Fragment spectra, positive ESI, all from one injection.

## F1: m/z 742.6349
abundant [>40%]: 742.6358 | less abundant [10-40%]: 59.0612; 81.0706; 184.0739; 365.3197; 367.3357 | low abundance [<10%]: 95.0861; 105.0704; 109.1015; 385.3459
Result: Fragments with one fitting formula: 109.1015 C8H13+, 105.0704 C8H9+, 95.0861 C7H11+, 81.0706 C6H9+, 59.0612 C2H7N2+. RT = 10.5 min

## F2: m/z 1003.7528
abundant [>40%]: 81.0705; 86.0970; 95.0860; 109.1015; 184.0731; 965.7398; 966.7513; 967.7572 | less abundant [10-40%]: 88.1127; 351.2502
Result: Fragments with one fitting formula: 109.1015 C8H13+, 95.0860 C7H11+, 88.1127 C5H14N+, 86.0970 C5H12N+, 81.0705 C6H9+. RT = 10.5 min

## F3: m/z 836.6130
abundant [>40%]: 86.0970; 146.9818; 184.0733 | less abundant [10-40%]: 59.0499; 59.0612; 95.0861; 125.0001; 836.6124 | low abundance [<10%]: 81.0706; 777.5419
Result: Ion formula probably C46H88NNaO8P+. Likely class: Glycerophospholipids. This scan alone may not settle the call. RT = 10.5 min.
Peaks:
m/z 59.0499 C3H7O+
m/z 81.0706 C6H9+
m/z 86.0970 C5H12N+
m/z 95.0861 C7H11+
m/z 146.9818 C2H5NaO4P+
m/z 777.5419 C43H79NaO8P+ loss of C3H9N
m/z 836.6124 C46H88NNaO8P+ precursor

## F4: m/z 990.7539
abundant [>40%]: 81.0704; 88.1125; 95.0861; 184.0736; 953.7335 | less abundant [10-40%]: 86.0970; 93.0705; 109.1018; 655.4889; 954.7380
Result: Mass differences fit 2 H2O to 954.7380. Fragments with one fitting formula: 109.1018 C8H13+, 95.0861 C7H11+, 93.0705 C7H9+, 88.1125 C5H14N+, 86.0970 C5H12N+, 81.0704 C6H9+. RT = 10.5 min

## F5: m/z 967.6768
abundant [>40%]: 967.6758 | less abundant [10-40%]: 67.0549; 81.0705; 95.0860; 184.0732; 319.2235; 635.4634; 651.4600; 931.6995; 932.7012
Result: Mass differences fit HCl to 931.6995. Fragments with one fitting formula: 95.0860 C7H11+, 81.0705 C6H9+, 67.0549 C5H7+. RT = 10.5 min

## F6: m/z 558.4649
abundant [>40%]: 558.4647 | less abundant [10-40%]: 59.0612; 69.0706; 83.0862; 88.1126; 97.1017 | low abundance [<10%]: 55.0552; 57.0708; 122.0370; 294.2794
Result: Fragments with one fitting formula: 97.1017 C7H13+, 88.1126 C5H14N+, 83.0862 C6H11+, 69.0706 C5H9+, 59.0612 C2H7N2+, 57.0708 C4H9+, 55.0552 C4H7+. Ranked ion formulas (unconfirmed): C32H65NO4P+ 0.18. RT = 10.5 min

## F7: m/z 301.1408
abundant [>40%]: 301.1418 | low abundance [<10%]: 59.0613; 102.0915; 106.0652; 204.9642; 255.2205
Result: Fragments with one fitting formula: 106.0652 C7H8N+, 59.0613 C2H7N2+. RT = 10.5 min

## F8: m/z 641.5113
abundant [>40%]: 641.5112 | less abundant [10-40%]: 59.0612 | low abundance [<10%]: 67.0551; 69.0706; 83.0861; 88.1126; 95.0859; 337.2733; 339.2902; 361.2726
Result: Ion formula probably C39H70NaO5+. RT = 10.6 min

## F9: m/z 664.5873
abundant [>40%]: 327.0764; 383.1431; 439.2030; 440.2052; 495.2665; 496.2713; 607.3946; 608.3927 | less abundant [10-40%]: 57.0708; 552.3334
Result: Fragments with one fitting formula: 57.0708 C4H9+. RT = 10.6 min

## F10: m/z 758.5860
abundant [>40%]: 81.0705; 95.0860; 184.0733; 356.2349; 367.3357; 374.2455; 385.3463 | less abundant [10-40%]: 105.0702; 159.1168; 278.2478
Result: Fragments with one fitting formula: 159.1168 C12H15+, 105.0702 C8H9+, 95.0860 C7H11+, 81.0705 C6H9+. RT = 10.6 min

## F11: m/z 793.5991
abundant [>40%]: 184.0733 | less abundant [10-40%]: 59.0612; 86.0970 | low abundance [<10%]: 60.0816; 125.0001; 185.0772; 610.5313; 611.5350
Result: Fragments with one fitting formula: 86.0970 C5H12N+, 59.0612 C2H7N2+. RT = 10.6 min

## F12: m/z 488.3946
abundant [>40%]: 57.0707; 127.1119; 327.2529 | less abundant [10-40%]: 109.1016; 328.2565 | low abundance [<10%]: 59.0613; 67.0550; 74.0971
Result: Ion formula probably C27H54NO6+. RT = 10.6 min.
Peaks:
m/z 57.0707 C4H9+
m/z 67.0550 C5H7+
m/z 109.1016 C8H13+
m/z 127.1119 C8H15O+
m/z 327.2529 C19H35O4+

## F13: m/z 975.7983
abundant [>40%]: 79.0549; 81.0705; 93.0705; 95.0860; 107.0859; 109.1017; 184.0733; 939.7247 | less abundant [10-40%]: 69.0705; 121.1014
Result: Fragments with one fitting formula: 121.1014 C9H13+, 109.1017 C8H13+, 107.0859 C8H11+, 95.0860 C7H11+, 93.0705 C7H9+, 81.0705 C6H9+, 79.0549 C6H7+, 69.0705 C5H9+. RT = 10.6 min

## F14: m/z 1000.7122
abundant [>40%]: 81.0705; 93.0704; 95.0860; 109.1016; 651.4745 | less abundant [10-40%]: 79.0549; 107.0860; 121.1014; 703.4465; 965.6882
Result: Fragments with one fitting formula: 121.1014 C9H13+, 109.1016 C8H13+, 107.0860 C8H11+, 95.0860 C7H11+, 93.0704 C7H9+, 81.0705 C6H9+, 79.0549 C6H7+. RT = 10.6 min

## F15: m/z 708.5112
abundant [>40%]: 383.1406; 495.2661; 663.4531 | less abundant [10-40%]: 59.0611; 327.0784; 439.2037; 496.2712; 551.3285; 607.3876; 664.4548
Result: Mass differences fit C2H7N to 663.4531. Fragments with one fitting formula: 59.0611 C2H7N2+. RT = 10.6 min

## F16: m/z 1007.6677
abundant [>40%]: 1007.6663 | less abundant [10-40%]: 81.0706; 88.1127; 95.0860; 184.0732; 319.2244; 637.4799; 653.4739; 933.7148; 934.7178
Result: Fragments with one fitting formula: 95.0860 C7H11+, 88.1127 C5H14N+, 81.0706 C6H9+. RT = 10.6 min

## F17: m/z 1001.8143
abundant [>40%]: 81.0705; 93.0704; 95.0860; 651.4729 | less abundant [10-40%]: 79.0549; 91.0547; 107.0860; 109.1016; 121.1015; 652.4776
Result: Fragments with one fitting formula: 121.1015 C9H13+, 109.1016 C8H13+, 107.0860 C8H11+, 95.0860 C7H11+, 93.0704 C7H9+, 91.0547 C7H7+, 81.0705 C6H9+, 79.0549 C6H7+. RT = 10.7 min

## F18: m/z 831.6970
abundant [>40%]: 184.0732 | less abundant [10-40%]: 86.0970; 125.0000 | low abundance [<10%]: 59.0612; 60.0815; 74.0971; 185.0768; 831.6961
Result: Fragments with one fitting formula: 86.0970 C5H12N+, 74.0971 C4H12N+. RT = 10.7 min

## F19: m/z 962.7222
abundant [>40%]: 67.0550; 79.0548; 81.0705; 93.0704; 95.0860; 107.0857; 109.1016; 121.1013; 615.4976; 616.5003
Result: Fragments with one fitting formula: 121.1013 C9H13+, 109.1016 C8H13+, 107.0857 C8H11+, 95.0860 C7H11+, 93.0704 C7H9+, 81.0705 C6H9+, 79.0548 C6H7+, 67.0550 C5H7+. RT = 10.7 min

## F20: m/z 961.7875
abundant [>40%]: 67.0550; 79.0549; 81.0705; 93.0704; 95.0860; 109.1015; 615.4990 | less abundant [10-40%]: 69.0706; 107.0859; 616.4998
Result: Fragments with one fitting formula: 109.1015 C8H13+, 107.0859 C8H11+, 95.0860 C7H11+, 93.0704 C7H9+, 81.0705 C6H9+, 79.0549 C6H7+, 69.0706 C5H9+, 67.0550 C5H7+. RT = 10.7 min

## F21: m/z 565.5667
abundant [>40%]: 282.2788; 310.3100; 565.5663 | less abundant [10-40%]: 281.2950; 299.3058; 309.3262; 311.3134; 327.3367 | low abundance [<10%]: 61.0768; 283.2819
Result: Likely N-[2-(hexadecanoylamino)ethyl]octadecanamide, CCCCCCCCCCCCCCCCCC(=O)NCCNC(=O)CCCCCCCCCCCCCCC or a close isomer (C36H72N2O2, [M+H]+). RT = 10.7 min.
Chance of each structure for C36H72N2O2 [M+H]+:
N-[2-(hexadecanoylamino)ethyl]octadecanamide, CCCCCCCCCCCCCCCCCC(=O)NCCNC(=O)CCCCCCCCCCCCCCC, p=0.73
other, p=0.27
Peaks:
m/z 281.2950 C18H37N2+
m/z 282.2788 C18H36NO+
m/z 299.3058 C18H39N2O+
m/z 309.3262 C20H41N2+
m/z 310.3100 C20H40NO+
m/z 327.3367 C20H43N2O+
m/z 565.5663 C36H73N2O2+ precursor

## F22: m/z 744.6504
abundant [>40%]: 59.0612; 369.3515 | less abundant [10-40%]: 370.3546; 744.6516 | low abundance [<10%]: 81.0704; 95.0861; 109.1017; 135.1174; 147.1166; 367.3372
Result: C47H86NO5+; most likely C47H82O5 as [M+NH4]+. No structure assigned. Much of the strong signal is not assigned to this ion. RT = 10.7 min

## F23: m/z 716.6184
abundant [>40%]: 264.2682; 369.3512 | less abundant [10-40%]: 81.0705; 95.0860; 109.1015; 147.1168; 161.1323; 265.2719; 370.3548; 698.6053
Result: Ion formula probably C45H82NO5+. RT = 10.7 min.
Peaks:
m/z 81.0705 C6H9+
m/z 95.0860 C7H11+
m/z 109.1015 C8H13+
m/z 147.1168 C11H15+
m/z 161.1323 C12H17+
m/z 264.2682 C18H34N+
m/z 369.3512 C27H45+
m/z 698.6053 C45H80NO4+ loss of H2O

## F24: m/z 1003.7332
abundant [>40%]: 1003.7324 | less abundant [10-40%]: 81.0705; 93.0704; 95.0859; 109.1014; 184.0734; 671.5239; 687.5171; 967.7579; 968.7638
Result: Mass differences fit HCl to 967.7579. Fragments with one fitting formula: 109.1014 C8H13+, 95.0859 C7H11+, 93.0704 C7H9+, 81.0705 C6H9+. RT = 10.7 min

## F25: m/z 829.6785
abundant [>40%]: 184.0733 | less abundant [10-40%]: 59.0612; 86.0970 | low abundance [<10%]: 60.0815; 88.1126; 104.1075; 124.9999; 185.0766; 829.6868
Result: Ion formula probably C47H94N2O7P+. RT = 10.8 min.
Peaks:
m/z 59.0612 C2H7N2+
m/z 86.0970 C5H12N+
m/z 124.9999 C2H6O4P+
m/z 829.6868 C47H94N2O7P+ precursor

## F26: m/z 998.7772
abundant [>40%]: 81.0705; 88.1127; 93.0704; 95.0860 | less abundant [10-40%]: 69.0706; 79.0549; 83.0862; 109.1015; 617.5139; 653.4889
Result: Fragments with one fitting formula: 109.1015 C8H13+, 95.0860 C7H11+, 93.0704 C7H9+, 88.1127 C5H14N+, 83.0862 C6H11+, 81.0705 C6H9+, 79.0549 C6H7+, 69.0706 C5H9+. RT = 10.8 min

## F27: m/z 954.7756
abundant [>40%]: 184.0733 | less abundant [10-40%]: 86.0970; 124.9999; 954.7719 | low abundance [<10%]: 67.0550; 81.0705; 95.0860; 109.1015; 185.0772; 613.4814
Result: Fragments with one fitting formula: 95.0860 C7H11+, 86.0970 C5H12N+, 81.0705 C6H9+. RT = 10.8 min

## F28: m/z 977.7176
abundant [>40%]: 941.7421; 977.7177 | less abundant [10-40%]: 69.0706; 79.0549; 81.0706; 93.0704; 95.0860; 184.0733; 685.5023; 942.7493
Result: Mass differences fit HCl to 941.7421. Fragments with one fitting formula: 95.0860 C7H11+, 93.0704 C7H9+, 81.0706 C6H9+, 79.0549 C6H7+, 69.0706 C5H9+. RT = 10.8 min

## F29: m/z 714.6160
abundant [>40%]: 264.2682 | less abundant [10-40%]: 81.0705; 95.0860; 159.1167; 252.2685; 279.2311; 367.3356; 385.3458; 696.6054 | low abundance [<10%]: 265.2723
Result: Mass differences fit H2O to 696.6054. Ranked ion formulas (unconfirmed): C49H80NO2+ 0.76. If C49H80NO2+: assigned ions: 696.6054 C49H78NO+, 385.3458 C27H45O+, 367.3356 C27H43+, 279.2311 C18H31O2+, 264.2682 C18H34N+, 252.2685 C17H34N+, 159.1167 C12H15+, 95.0860 C7H11+, 81.0705 C6H9+. RT = 10.8 min

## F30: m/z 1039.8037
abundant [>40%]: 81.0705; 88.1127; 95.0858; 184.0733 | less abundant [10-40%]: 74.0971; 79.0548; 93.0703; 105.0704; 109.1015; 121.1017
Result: Fragments with one fitting formula: 121.1017 C9H13+, 109.1015 C8H13+, 105.0704 C8H9+, 95.0858 C7H11+, 93.0703 C7H9+, 88.1127 C5H14N+, 81.0705 C6H9+, 79.0548 C6H7+, 74.0971 C4H12N+. RT = 10.8 min

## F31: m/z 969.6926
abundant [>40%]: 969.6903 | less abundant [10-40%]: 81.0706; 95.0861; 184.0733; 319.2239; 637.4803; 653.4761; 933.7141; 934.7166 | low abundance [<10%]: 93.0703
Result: Fragments with one fitting formula: 95.0861 C7H11+, 93.0703 C7H9+, 81.0706 C6H9+. RT = 10.8 min

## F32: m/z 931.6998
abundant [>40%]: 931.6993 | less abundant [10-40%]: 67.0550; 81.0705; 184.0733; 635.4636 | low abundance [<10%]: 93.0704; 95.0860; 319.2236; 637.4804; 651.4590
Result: Fragments with one fitting formula: 95.0860 C7H11+, 93.0704 C7H9+, 81.0705 C6H9+, 67.0550 C5H7+. RT = 10.8 min

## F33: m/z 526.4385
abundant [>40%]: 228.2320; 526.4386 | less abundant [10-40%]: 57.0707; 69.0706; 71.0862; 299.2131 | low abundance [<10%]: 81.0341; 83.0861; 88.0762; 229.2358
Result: Fragments with one fitting formula: 88.0762 C4H10NO+, 83.0861 C6H11+, 71.0862 C5H11+, 69.0706 C5H9+, 57.0707 C4H9+. RT = 10.8 min

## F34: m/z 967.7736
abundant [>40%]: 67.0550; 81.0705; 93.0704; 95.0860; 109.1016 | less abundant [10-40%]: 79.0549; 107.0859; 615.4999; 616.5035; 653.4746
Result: Ion formula probably C59H103N2O8+. This ion alone may not settle the call. RT = 10.8 min.
Peaks:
m/z 67.0550 C5H7+
m/z 79.0549 C6H7+
m/z 81.0705 C6H9+
m/z 93.0704 C7H9+
m/z 95.0860 C7H11+
m/z 107.0859 C8H11+
m/z 109.1016 C8H13+

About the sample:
Organism or sample type: Homo sapiens
Run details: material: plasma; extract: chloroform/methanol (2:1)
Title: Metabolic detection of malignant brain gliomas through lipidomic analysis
